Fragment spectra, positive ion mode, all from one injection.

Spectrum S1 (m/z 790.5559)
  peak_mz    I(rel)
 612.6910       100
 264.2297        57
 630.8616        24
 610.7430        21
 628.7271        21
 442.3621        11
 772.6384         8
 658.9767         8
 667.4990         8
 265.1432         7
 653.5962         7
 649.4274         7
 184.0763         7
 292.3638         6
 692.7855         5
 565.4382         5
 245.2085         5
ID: Best ion formula, uncertain: C42H81NO10P+. Some main peaks are unassigned, so the spectrum may be mixed. Retention 61.1 min.

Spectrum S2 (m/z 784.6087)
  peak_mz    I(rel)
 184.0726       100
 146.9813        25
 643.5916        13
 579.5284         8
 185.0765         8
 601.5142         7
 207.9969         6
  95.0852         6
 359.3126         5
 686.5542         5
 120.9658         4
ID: Mass differences fit C2H8NO4P to 643.5916. Fragments with one fitting formula: 95.0852 C7H11+. No formula scored well. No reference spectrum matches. Retention 59.8 min.

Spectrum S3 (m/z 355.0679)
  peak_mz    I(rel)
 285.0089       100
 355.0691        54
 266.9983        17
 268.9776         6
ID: Reads as siloxane background ion. Retention 60.3 min.

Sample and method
Organism: Mus musculus
Acquired on: LTQ Orbitrap Velos
Method: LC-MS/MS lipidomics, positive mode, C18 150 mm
Extract: MPLEx chloroform/methanol, lipid phase
Time: 6 days
Treatment: mock (PBS)
Material: brain cortex
Strain: C57BL/6J
Title: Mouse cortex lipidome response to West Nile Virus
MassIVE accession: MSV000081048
